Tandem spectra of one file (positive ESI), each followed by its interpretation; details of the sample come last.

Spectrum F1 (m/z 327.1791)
71.050;20 C4H7O+ | 73.065;34 C4H9O+ | 89.060;54 C4H9O2+ | 95.049;19 C6H7O+ | 99.044;30 C5H7O2+ | 109.065;23 C7H9O+ | 117.091;42 C6H13O2+ | 123.080;22 | 133.086;27 C6H13O3+ (C9H15NaO3 lost) | 327.178;100 precursor
Interpretation: Best ion formula, uncertain: C15H28NaO6+. Another ion of the same compound would help confirm this. (p = 0.83). RT 120 s.

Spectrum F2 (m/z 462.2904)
87.044;100 C4H7O2+ | 89.060;38 C4H9O2+ | 90.063;6 | 95.049;8 C6H7O+ | 113.060;13 C6H9O2+ | 131.070;14 C6H11O3+ | 133.086;19 C6H13O3+ | 137.060;8 C8H9O2+ | 191.070;6 C11H11O3+ | 209.081;12 C11H13O4+
Interpretation: C19H44NO11+; most likely C19H40O11 as [M+NH4]+. No structure assigned. (p = 0.74). RT 118 s.
Candidates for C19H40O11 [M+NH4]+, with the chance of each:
  COC(O)COCCOCCOCCOCCOCCOCCOCCOCCO (0.18)
  OCCOCCOCCOCCOCCOCCOCCOCCOCCOCO (0.05)
  other (0.77)

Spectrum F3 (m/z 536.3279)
87.044;100 C4H7O2+ | 89.060;36 C4H9O2+ | 113.060;18 C6H9O2+ | 131.070;13 C6H11O3+ | 133.086;22 C6H13O3+ | 137.060;25 C8H9O2+ | 138.063;10 | 181.050;9 C9H9O4+ | 231.054;10 | 287.080;21
Interpretation: C22H50NO13+; most likely C22H46O13 as [M+NH4]+. No structure assigned. (p = 0.79). RT 118 s.

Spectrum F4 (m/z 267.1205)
99.044;5 C5H7O2+ (C7H13NaO3 lost) | 109.065;4 C7H9O+ (C5H11NaO4 lost) | 123.081;5 | 149.096;5 C10H13O+ (C2H7NaO4 lost) | 167.107;4 C10H15O2+ (C2H5NaO3 lost) | 189.128;4 | 191.107;5 C12H15O2+ (H5NaO3 lost) | 209.118;14 C12H17O3+ (H3NaO2 lost) | 249.149;8 | 267.120;100 precursor
Interpretation: C12H20NaO5+; most likely C12H20O5 as [M+Na]+. No structure assigned. (p = 0.87). RT 108 s.

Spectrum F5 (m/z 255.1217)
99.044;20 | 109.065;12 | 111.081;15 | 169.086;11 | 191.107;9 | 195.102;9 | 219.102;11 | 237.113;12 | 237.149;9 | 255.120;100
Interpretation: Tentative formulas, best first: C13H19O5+ (85% of fragment height). Top candidate: [M+H]+ of C13H18O5. Assuming C13H19O5+: main product ions: 237.113 C13H17O4+, 219.102 C13H15O3+, 195.102 C11H15O3+, 191.107 C12H15O2+, 169.086 C9H13O3+, 111.081 C7H11O+, 109.065 C7H9O+, 99.044 C5H7O2+. Neutral losses: C2H4O2 to 195.102, CH2O2 + H2O to 191.107, C6H10O4 to 109.065. RT 115 s.

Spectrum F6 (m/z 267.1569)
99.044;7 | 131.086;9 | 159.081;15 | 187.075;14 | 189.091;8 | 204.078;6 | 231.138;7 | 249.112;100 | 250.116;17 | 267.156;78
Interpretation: Best ion formula, uncertain: C13H24NaO4+. A better scan would help confirm this. RT 122 s.

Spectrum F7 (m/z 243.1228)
81.070;20 C6H9+ (C6H10O5 lost) | 95.049;51 C6H7O+ (C6H12O4 lost) | 95.086;27 C7H11+ (C5H8O5 lost) | 99.044;25 C5H7O2+ (C7H12O3 lost) | 123.081;100 | 149.096;40 C10H13O+ (C2H6O4 lost) | 151.076;30 C9H11O2+ (C3H8O3 lost) | 153.091;27 C9H13O2+ (C3H6O3 lost) | 207.138;40 | 243.123;20 precursor
Interpretation: C12H19O5+; most likely C12H18O5 as [M+H]+. No structure assigned. (p = 0.87). RT 111 s.

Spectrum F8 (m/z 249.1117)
129.070;6 C10H9+ (C4H8O4 lost) | 131.086;12 C10H11+ (C4H6O4 lost) | 159.081;24 C11H11O+ (C3H6O3 lost) | 161.096;9 C11H13O+ (C3H4O3 lost) | 187.076;18 C12H11O2+ (C2H6O2 lost) | 189.091;11 C12H13O2+ (C2H4O2 lost) | 204.079;9 C12H12O3+• | 209.079;23 | 231.102;8 C14H15O3+ (H2O lost) | 249.112;100 precursor
Interpretation: C14H17O4+; most likely C14H16O4 as [M+H]+. No structure assigned. (p = 0.71). RT 111 s.

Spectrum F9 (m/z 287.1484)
107.049;31 C7H7O+ (C7H16O5 lost) | 135.081;16 C9H11O+ (C5H12O5 lost) | 149.096;11 C10H13O+ (C4H10O5 lost) | 163.076;52 | 167.070;100 C9H11O3+ (C5H12O3 lost) | 168.074;10 | 195.102;40 C11H15O3+ (C3H8O3 lost) | 207.138;22 C13H19O2+ (CH4O4 lost) | 213.112;38 C11H17O4+ (C3H6O2 lost) | 253.107;10 C13H17O5+ (CH6O lost)
Interpretation: C14H23O6+; most likely C14H22O6 as [M+H]+. No structure assigned. (p = 0.86). RT 110 s.
Candidates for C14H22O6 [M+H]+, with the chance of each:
  COc1cc(CCCO)cc(OC)c1OC(CO)CO (0.14)
  other (0.86)

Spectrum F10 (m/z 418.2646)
73.029;4 C3H5O2+ | 87.044;100 C4H7O2+ | 88.048;5 | 89.060;25 C4H9O2+ | 113.060;11 C6H9O2+ | 131.070;15 C6H11O3+ | 133.086;15 C6H13O3+ | 175.097;10 C8H15O4+ | 231.061;19 | 351.201;5 C16H31O8+ (CH9NO2 lost)
Interpretation: Tentatively COC(O)COCCOCCOCCOCCOCCOCCOCCO or a related isomer (C17H36O10, [M+NH4]+). (p = 0.50). RT 113 s.
Candidates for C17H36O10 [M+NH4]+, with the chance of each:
  COC(O)COCCOCCOCCOCCOCCOCCOCCO (0.17)
  other (0.83)

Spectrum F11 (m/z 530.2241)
239.107;47 C16H15O2+ | 255.102;15 C16H15O3+ | 283.097;84 C17H15O4+ | 284.100;21 | 303.123;26 C17H19O5+ | 315.122;91 | 316.126;19 | 333.133;70 C18H21O6+ (C6H15NO6 lost) | 351.145;100 C18H23O7+ (C6H13NO5 lost) | 352.147;17
Interpretation: Best ion formula, uncertain: C24H36NO12+. (p = 0.59). RT 108 s.

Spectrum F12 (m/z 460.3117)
87.044;6 C4H7O2+ | 89.060;100 C4H9O2+ | 103.039;5 C4H7O3+ | 133.086;79 C6H13O3+ | 134.089;5 | 177.112;25 C8H17O4+ | 221.139;5 C10H21O5+ | 415.254;24 C18H39O10+ (C2H7N lost) | 416.258;6 | 460.313;8 precursor
Interpretation: Tentatively PEG-10EO, CCOCCOCCOCCOCCOCCOCCOCCOCCOCCO (C20H42O10, [M+NH4]+). (p = 0.55). RT 114 s.
Candidates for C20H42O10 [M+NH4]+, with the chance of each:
  PEG-10EO, CCOCCOCCOCCOCCOCCOCCOCCOCCOCCO (0.55)
  other (0.45)

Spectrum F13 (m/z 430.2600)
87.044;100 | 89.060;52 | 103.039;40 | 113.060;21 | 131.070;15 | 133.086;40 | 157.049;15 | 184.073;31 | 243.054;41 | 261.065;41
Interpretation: Tentative formulas, best first: C25H36NO5+ (85% of fragment height). Small ions: 113.060 C6H9O2+, 103.039 C4H7O3+, 89.060 C4H9O2+, 87.044 C4H7O2+. RT 111 s.

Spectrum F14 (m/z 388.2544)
87.044;4 | 89.060;100 C4H9O2+ | 90.063;4 | 95.086;6 C7H11+ | 133.086;59 C6H13O3+ | 134.090;4 | 149.096;4 C10H13O+ | 177.112;16 C8H17O4+ | 207.138;5 C13H19O2+ (C3H19NO7 lost) | 371.228;18 C16H35O9+ (NH3 lost)
Interpretation: Likely Octaethylene glycol, OCCOCCOCCOCCOCCOCCOCCOCCO (C16H34O9, [M+NH4]+). (p = 0.89). RT 109 s.
Candidates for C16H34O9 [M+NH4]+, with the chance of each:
  Octaethylene glycol, OCCOCCOCCOCCOCCOCCOCCOCCO (0.89)
  other (0.11)

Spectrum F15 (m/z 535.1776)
105.070;5 C8H9+ | 133.065;4 C9H9O+ | 161.060;15 C10H9O2+ | 191.070;5 C11H11O3+ | 193.086;6 C11H13O3+ | 251.126;8 C12H20NaO4+ | 267.120;3 C12H20NaO5+ | 307.116;4 | 373.126;2 C18H22NaO7+ (C6H10O5 lost) | 535.179;100 precursor
Interpretation: C24H32NaO12+; most likely C24H32O12 as [M+Na]+. No structure assigned. (p = 0.79). RT 108 s.

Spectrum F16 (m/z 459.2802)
87.044;7 C4H7O2+ | 89.060;100 C4H9O2+ | 90.063;4 | 99.044;10 C5H7O2+ | 133.086;54 C6H13O3+ | 134.089;3 | 177.112;11 C8H17O4+ | 216.123;4 | 246.134;4 | 447.347;3
Interpretation: Likely decaethylene glycol, OCCOCCOCCOCCOCCOCCOCCOCCOCCOCCO (C20H42O11, [M+H]+). Likely class: Organooxygen compounds. (p = 0.77). RT 118 s.
Candidates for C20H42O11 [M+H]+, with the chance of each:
  decaethylene glycol, OCCOCCOCCOCCOCCOCCOCCOCCOCCOCCO (0.77)
  other (0.23)

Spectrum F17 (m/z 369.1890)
99.044;1 C5H7O2+ | 109.065;1 C7H9O+ | 149.096;2 C10H13O+ | 189.128;1 C13H17O+ (C4H13NaO6 lost) | 207.138;2 C13H19O2+ (C4H11NaO5 lost) | 243.054;2 | 351.178;8 C17H28NaO6+ (H2O lost) | 351.215;4 | 352.180;3 | 369.188;100 precursor
Interpretation: Best ion formula, uncertain: C17H30NaO7+. (p = 0.64). RT 113 s.

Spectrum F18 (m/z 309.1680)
98.975;93 | 99.044;86 C5H7O2+ | 116.986;63 | 123.080;88 | 125.096;100 | 158.997;71 | 167.070;93 C9H11O3+ (C8H14O2 lost) | 189.127;69 C13H17O+ (C4H8O4 lost) | 247.026;64 | 293.136;90
Interpretation: Best ion formula, uncertain: C17H25O5+. A better scan would help confirm this. (p = 0.73). RT 120 s.

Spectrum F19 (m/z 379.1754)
161.096;9 C11H13O+ | 163.076;100 C10H11O2+ | 164.079;10 | 167.070;27 C9H11O3+ | 181.086;12 C10H13O3+ (C10H14O4 lost) | 189.091;52 C12H13O2+ (C8H14O5 lost) | 193.086;80 C11H13O3+ (C9H14O4 lost) | 194.089;10 | 207.102;16 C12H15O3+ (C8H12O4 lost) | 379.173;18 precursor
Interpretation: Best ion formula, uncertain: C20H27O7+. Another ion of the same compound would help confirm this. (p = 0.87). RT 119 s.

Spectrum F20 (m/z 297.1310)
87.044;31 C4H7O2+ | 95.086;14 C7H11+ | 99.044;23 C5H7O2+ (C8H15NaO4 lost) | 109.065;15 C7H9O+ (C6H13NaO5 lost) | 125.096;13 | 181.050;30 | 216.124;32 | 223.095;14 C10H16NaO4+ (C3H6O2 lost) | 279.121;13 C13H20NaO5+ (H2O lost) | 297.130;100 precursor
Interpretation: C13H22NaO6+; most likely C13H22O6 as [M+Na]+. No structure assigned. A better scan would help confirm this. (p = 0.77). RT 112 s.

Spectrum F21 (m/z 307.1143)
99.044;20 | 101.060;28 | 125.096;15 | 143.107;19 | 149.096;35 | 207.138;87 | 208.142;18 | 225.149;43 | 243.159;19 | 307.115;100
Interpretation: Small ions: 149.096 C10H13O+, 143.107 C8H15O2+, 101.060 C5H9O2+, 99.044 C5H7O2+. RT 114 s.

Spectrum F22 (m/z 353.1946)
87.044;2 C4H7O2+ | 89.060;1 C4H9O2+ | 97.065;2 C6H9O+ | 99.044;2 C5H7O2+ | 109.065;2 C7H9O+ | 248.065;1 | 335.146;1 | 335.183;4 C17H28NaO5+ (H2O lost) | 336.185;1 | 353.194;100 precursor
Interpretation: Best ion formula, uncertain: C17H30NaO6+. A better scan would help confirm this. (p = 0.78). RT 112 s.

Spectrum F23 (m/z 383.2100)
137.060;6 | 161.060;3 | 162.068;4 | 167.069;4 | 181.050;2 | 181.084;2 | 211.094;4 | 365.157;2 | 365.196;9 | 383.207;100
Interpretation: No annotation. RT 117 s.

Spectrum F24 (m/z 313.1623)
95.085;11 C7H11+ | 99.044;13 C5H7O2+ | 109.065;11 C7H9O+ | 123.042;44 C5H8NaO2+ (C9H18O4 lost) | 125.060;15 C7H9O2+ (C7H17NaO4 lost) | 151.039;64 C8H7O3+ (C6H19NaO3 lost) | 209.117;18 C12H17O3+ (C2H9NaO3 lost) | 243.054;17 | 295.152;10 C14H24NaO5+ (H2O lost) | 313.162;100 precursor
Interpretation: C14H26NaO6+; most likely C14H26O6 as [M+Na]+. No structure assigned. (p = 0.84). RT 112 s.

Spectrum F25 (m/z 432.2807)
87.044;5 C4H7O2+ | 89.060;100 C4H9O2+ | 90.063;4 | 131.070;2 | 133.086;61 C6H13O3+ | 134.089;4 | 177.112;17 C8H17O4+ | 221.138;3 | 415.254;13 C18H39O10+ (NH3 lost) | 416.258;3
Interpretation: Likely Nonaethylene glycol, OCCOCCOCCOCCOCCOCCOCCOCCOCCO (C18H38O10, [M+NH4]+). (p = 0.88). RT 114 s.
Candidates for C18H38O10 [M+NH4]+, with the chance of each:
  Nonaethylene glycol, OCCOCCOCCOCCOCCOCCOCCOCCOCCO (0.88)
  other (0.12)

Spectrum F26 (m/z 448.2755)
87.044;100 C4H7O2+ | 89.060;24 C4H9O2+ | 113.060;14 C6H9O2+ | 131.070;16 C6H11O3+ | 133.086;12 C6H13O3+ | 163.076;5 C10H11O2+ | 167.070;8 C9H11O3+ | 175.097;5 C8H15O4+ | 195.102;5 C11H15O3+ | 213.112;9 C11H17O4+
Interpretation: Best ion formula, uncertain: C18H42NO11+. (p = 0.66). RT 110 s.

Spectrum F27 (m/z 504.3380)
87.044;11 C4H7O2+ | 89.060;100 C4H9O2+ | 103.039;6 C4H7O3+ | 131.049;13 C9H7O+ | 133.086;72 C6H13O3+ | 151.039;6 C8H7O3+ | 163.076;6 C10H11O2+ | 177.112;22 C8H17O4+ | 181.050;8 C9H9O4+ | 459.281;13 C20H43O11+ (C2H7N lost)
Interpretation: Tentatively CCOCCOCCOCCOCCOCCOCCOCCOCCOCCOCCO (C22H46O11, [M+NH4]+). (p = 0.62). RT 118 s.
Candidates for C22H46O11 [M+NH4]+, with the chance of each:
  CCOCCOCCOCCOCCOCCOCCOCCOCCOCCOCCO (0.62)
  OCCOCCOCCOCCOCCCCOCCOCCOCCOCCOCCO (0.03)
  other (0.35)

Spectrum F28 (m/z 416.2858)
87.044;4 C4H7O2+ | 89.060;100 C4H9O2+ | 103.039;4 C4H7O3+ | 133.086;75 C6H13O3+ | 134.090;6 | 177.112;26 C8H17O4+ | 283.175;5 C12H27O7+ (C6H15NO2 lost) | 371.228;36 C16H35O9+ (C2H7N lost) | 372.231;8 | 416.286;9 precursor
Interpretation: C18H42NO9+; most likely C18H38O9 as [M+NH4]+. No structure assigned. Likely class: Organooxygen compounds. (p = 0.84). RT 109 s.
Candidates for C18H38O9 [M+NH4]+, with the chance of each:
  3,6,9,12,15,18,21,24-octaoxahexacosan-1-ol, CCOCCOCCOCCOCCOCCOCCOCCOCCO (0.41)
  other (0.59)

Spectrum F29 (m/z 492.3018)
73.029;6 C3H5O2+ | 87.044;100 C4H7O2+ | 89.060;30 C4H9O2+ | 113.060;18 C6H9O2+ | 131.070;12 C6H11O3+ | 133.086;16 C6H13O3+ | 175.097;5 C8H15O4+ | 177.112;4 C8H17O4+ | 181.086;8 C10H13O3+ | 205.047;13
Interpretation: Tentatively OCCOCCOCCOCCOCCOOCCOCCOCCOCCOCCO or a related isomer (C20H42O12, [M+NH4]+). Likely class: Organooxygen compounds. (p = 0.52). RT 113 s.
Candidates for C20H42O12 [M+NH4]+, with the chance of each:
  OCCOCCOCCOCCOCCOOCCOCCOCCOCCOCCO (0.20)
  other (0.80)

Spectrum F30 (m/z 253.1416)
55.055;11 C4H7+ (C8H15NaO4 lost) | 83.086;11 C6H11+ (C6H11NaO4 lost) | 97.101;39 C7H13+ (C5H9NaO4 lost) | 107.086;16 C8H11+ (C4H11NaO4 lost) | 125.096;55 | 143.107;28 C8H15O2+ (C4H7NaO2 lost) | 217.143;54 C11H21O4+ (CHNa lost) | 220.105;10 | 234.122;12 | 253.141;100 precursor
Interpretation: Best ion formula, uncertain: C12H22NaO4+. The call may need more than this one scan. (p = 0.63). RT 119 s.

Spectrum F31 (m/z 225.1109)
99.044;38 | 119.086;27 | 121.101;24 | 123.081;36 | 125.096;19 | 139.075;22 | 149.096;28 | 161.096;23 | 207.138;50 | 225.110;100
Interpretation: Small ions: 149.096 C10H13O+, 121.101 C9H13+, 119.086 C9H11+, 99.044 C5H7O2+. RT 117 s.

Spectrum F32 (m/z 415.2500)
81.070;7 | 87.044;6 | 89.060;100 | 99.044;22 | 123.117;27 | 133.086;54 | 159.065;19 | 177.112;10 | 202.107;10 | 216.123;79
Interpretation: Small ions: 133.086 C6H13O3+, 123.117 C9H15+, 99.044 C5H7O2+, 89.060 C4H9O2+, 87.044 C4H7O2+, 81.070 C6H9+. RT 114 s.

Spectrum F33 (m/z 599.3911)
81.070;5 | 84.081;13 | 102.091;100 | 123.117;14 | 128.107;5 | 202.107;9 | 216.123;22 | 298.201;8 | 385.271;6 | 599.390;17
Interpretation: Tentative formulas, best first: C31H55N2O9+ (94% of fragment height). Small ions: 123.117 C9H15+, 102.091 C5H12NO+, 84.081 C5H10N+. RT 113 s.

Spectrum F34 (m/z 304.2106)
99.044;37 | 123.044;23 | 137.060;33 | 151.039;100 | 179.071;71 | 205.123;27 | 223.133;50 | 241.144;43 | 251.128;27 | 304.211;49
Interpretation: Unassigned. RT 110 s.

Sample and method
Source: Homo sapiens
Acquired on: Q Exactive
This injection: material: arm skin swab; extract: ethanol-water (9:1); method: C18 reverse phase, positive ESI, Q Exactive; time: day 7
MassIVE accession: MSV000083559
